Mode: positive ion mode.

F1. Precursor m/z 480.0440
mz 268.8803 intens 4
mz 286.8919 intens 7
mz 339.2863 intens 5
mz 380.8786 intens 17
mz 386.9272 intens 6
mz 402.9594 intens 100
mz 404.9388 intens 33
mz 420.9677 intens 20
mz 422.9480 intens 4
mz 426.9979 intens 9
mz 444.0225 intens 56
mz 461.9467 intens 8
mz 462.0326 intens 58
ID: Reads as inorganic or metal-containing ion. Retention time: 7.2 min.

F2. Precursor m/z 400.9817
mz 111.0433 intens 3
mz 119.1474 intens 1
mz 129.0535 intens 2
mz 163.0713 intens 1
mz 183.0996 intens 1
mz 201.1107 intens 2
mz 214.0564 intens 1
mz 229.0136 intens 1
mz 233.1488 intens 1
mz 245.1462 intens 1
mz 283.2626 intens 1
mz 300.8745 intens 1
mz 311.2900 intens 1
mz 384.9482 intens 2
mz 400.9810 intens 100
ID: Low-mass fragments fit 129.0535 C6H9O3+, 111.0433 C6H7O2+. Formula: undetermined. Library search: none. Retention time: 5.9 min.

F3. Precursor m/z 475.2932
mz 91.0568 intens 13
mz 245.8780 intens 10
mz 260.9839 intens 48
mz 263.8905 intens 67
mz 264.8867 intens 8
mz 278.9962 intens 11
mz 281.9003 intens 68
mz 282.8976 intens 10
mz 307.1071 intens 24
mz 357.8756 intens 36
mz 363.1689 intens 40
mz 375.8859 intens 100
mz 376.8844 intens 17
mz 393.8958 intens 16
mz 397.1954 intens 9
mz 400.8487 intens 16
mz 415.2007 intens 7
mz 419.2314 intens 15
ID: Ion C28H44O4P+, likely [M+H]+ of C28H43O4P; structure open. Much of the strong signal is not assigned to this ion. Retention time: 6.7 min.

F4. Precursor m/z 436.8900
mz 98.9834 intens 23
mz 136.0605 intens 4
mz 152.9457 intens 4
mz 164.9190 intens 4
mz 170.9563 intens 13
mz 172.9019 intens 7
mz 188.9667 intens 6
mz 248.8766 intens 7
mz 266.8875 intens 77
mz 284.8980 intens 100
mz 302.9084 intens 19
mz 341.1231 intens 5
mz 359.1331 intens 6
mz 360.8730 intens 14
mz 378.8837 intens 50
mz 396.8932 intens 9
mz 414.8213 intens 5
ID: Reads as inorganic or metal-containing ion. Retention time: 5.9 min.

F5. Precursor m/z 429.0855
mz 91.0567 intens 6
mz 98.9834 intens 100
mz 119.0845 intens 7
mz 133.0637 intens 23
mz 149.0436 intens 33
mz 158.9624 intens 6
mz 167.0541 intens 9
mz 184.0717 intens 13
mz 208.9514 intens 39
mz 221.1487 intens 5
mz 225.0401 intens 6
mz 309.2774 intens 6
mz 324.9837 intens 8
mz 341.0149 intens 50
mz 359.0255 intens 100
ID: Reads as siloxane background ion. Retention time: 6.5 min.

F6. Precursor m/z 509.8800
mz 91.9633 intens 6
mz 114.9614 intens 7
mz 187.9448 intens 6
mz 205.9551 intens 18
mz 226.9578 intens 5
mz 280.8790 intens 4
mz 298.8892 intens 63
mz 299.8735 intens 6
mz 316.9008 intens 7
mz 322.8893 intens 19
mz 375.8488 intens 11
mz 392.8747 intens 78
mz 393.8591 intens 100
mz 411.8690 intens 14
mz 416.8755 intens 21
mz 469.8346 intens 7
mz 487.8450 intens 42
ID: Reads as inorganic or metal-containing ion. Retention time: 5.6 min.

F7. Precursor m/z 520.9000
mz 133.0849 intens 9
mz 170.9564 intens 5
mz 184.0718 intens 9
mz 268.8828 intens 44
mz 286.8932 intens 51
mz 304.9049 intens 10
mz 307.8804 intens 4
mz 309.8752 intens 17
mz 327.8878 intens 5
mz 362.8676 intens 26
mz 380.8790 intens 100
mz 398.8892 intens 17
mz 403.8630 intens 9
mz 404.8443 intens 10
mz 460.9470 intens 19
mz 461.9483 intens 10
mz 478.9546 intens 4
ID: Reads as inorganic or metal-containing ion. Retention time: 6.3 min.

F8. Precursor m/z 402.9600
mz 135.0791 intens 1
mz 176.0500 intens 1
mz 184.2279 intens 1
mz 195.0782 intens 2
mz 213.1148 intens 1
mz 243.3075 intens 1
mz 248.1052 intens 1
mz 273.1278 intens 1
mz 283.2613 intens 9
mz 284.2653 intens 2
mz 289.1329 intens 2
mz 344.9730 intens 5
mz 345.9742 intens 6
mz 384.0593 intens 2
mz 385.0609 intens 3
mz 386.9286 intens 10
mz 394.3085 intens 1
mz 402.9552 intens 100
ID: Reads as inorganic or metal-containing ion. This scan alone may not settle the call. Retention time: 7.1 min.

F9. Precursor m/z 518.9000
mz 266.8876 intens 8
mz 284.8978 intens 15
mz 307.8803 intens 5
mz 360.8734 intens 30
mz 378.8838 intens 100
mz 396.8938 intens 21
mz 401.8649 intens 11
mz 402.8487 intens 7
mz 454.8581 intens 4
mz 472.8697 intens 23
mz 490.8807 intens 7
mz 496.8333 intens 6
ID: Reads as inorganic or metal-containing ion. Retention time: 6.4 min.

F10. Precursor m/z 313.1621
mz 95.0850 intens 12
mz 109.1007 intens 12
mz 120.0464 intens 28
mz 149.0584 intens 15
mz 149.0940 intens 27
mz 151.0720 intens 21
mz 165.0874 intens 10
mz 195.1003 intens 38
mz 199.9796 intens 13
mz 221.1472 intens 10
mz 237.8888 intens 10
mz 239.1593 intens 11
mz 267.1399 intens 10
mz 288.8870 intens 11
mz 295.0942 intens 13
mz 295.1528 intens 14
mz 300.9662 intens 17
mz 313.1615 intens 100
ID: Tentative composition C16H25O6+. Retention time: 6.3 min.

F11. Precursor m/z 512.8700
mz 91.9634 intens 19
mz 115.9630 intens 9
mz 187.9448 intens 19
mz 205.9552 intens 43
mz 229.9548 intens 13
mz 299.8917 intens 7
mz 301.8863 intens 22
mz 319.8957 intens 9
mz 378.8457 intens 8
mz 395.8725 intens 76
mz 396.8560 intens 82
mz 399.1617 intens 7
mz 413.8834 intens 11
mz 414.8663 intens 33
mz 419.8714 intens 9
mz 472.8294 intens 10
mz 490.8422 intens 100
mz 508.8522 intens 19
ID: Reads as inorganic or metal-containing ion. Retention time: 6.5 min.

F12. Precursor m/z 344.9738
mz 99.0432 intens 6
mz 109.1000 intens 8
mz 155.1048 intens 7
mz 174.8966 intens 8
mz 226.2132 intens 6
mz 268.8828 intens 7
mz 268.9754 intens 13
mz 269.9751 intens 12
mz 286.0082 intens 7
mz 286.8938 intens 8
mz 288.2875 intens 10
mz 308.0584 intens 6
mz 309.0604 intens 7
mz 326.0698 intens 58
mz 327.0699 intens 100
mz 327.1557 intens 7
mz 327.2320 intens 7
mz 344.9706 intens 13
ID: Low-mass fragments fit 109.1000 C8H13+, 99.0432 C5H7O2+. Formula: undetermined. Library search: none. Retention time: 7.3 min.

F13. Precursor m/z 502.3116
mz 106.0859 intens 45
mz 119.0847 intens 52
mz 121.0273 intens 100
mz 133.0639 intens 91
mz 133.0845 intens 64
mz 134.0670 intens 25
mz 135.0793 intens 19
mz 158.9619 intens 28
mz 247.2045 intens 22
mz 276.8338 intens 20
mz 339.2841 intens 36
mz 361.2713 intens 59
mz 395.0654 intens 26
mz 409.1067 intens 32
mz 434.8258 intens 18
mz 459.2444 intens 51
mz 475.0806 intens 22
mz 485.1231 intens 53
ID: Tentative composition C29H44NO6+. Retention time: 7.5 min.
Peak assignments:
- 106.0859 = C4H12NO2+
- 119.0847 = C9H11+
- 121.0273 = C7H5O2+
- 133.0639 = C9H9O+
- 135.0793 = C9H11O+
- 247.2045 = C17H27O+
- 361.2713 = C23H37O3+

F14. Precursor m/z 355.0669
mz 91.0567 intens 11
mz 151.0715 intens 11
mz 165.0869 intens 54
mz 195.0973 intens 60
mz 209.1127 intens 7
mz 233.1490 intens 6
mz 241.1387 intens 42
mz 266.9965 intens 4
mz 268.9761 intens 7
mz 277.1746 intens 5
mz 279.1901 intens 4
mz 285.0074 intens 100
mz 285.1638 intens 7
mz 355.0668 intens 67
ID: Reads as siloxane background ion. Retention time: 6.1 min.

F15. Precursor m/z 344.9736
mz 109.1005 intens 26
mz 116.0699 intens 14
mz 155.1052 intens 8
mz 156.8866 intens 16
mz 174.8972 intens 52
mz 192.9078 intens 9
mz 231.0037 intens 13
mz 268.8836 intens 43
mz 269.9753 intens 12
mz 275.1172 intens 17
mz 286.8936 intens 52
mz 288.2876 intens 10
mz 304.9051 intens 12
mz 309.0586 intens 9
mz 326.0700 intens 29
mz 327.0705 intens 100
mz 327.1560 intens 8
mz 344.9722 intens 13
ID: Low-mass fragments fit 116.0699 C5H10NO2+, 109.1005 C8H13+. Formula: undetermined. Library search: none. Retention time: 6.3 min.

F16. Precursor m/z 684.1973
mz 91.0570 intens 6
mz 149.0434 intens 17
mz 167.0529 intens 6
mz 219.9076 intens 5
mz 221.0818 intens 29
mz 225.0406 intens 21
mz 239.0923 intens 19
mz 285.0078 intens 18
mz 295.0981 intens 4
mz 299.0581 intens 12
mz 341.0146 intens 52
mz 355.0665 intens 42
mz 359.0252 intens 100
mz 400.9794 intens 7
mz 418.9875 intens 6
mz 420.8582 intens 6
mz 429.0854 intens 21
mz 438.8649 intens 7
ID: Reads as siloxane background ion. Retention time: 6.1 min.

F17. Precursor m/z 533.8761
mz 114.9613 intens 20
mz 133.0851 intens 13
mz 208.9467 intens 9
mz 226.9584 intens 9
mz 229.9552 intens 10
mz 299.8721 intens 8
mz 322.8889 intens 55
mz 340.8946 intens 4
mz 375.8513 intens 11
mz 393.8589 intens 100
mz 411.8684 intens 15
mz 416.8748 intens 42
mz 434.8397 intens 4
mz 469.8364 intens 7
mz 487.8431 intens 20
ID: Reads as inorganic or metal-containing ion. Retention time: 6.0 min.

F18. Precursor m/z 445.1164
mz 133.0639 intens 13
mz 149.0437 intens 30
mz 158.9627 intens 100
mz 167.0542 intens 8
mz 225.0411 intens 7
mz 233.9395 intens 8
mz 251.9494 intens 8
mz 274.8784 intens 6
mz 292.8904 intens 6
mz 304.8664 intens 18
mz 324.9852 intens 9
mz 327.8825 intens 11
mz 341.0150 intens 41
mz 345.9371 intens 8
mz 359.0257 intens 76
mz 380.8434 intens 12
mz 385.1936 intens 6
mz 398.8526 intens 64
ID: Low-mass fragments fit 149.0437 C5H9O5+. Formula: undetermined. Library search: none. Retention time: 5.7 min.

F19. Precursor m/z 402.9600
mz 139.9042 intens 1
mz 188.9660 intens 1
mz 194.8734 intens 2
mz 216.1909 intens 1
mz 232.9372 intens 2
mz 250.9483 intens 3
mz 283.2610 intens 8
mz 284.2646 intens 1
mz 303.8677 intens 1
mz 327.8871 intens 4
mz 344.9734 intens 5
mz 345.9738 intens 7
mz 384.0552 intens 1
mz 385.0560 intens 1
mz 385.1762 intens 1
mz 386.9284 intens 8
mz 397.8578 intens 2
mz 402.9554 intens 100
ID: Reads as inorganic or metal-containing ion. Retention time: 6.0 min.

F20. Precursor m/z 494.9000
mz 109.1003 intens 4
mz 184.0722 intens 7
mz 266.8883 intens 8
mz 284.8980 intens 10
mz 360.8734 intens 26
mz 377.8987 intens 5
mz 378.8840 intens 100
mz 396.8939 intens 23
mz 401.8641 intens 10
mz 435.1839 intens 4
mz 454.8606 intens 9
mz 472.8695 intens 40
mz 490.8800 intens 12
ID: Reads as inorganic or metal-containing ion. Retention time: 7.0 min.

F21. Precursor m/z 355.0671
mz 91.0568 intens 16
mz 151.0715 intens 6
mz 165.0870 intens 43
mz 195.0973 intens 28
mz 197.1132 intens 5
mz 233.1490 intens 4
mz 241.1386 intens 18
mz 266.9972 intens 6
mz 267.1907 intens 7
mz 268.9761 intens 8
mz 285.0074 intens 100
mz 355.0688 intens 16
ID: Reads as siloxane background ion. Retention time: 7.2 min.

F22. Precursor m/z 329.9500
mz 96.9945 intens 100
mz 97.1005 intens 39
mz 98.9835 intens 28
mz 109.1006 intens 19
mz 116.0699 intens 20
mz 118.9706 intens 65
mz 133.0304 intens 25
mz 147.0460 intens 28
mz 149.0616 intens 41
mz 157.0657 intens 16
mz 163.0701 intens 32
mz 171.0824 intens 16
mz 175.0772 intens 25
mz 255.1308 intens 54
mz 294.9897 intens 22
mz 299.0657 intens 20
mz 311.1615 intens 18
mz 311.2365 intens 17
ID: Low-mass fragments fit 116.0699 C5H10NO2+, 109.1006 C8H13+, 97.1005 C7H13+. Formula: undetermined. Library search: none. Retention time: 7.3 min.

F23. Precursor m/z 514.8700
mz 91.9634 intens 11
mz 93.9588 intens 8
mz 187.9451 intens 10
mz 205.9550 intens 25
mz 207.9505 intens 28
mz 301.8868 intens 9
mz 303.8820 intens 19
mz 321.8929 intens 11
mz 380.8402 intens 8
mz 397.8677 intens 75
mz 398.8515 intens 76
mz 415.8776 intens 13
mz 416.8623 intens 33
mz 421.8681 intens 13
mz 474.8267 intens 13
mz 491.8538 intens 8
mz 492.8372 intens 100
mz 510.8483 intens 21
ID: Reads as inorganic or metal-containing ion. Retention time: 5.9 min.

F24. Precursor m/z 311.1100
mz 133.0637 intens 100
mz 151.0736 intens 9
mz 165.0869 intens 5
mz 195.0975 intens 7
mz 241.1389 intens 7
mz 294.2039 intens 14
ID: Ranked ion formulas (unconfirmed): C15H19O7+ (47% of fragment height). The first would be C15H18O7 as [M+H]+. Under C15H19O7+: assigned ions: 151.0736 C9H11O2+, 133.0637 C9H9O+. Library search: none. Retention time: 7.0 min.

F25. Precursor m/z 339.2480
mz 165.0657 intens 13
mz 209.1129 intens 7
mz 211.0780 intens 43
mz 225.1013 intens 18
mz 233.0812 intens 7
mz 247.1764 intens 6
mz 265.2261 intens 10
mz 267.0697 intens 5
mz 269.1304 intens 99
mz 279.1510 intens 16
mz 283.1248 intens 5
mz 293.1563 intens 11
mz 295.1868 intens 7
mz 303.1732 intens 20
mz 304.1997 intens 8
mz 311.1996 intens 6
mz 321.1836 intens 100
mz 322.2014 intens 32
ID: Tentative composition C18H36NaO4+. Much of the strong signal is not assigned to this ion. Retention time: 6.5 min.

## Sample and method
Source: Homo sapiens
Acquired on: LTQ Orbitrap Velos
Preparation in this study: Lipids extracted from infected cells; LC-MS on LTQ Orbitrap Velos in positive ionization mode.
Treatment: icSARS-CoV delta ORF6 mutant infection
Dose: MOI 5
Time: 48 h post-infection
Material: cells
Method: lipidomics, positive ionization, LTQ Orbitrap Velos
Strain: 2B4
Title: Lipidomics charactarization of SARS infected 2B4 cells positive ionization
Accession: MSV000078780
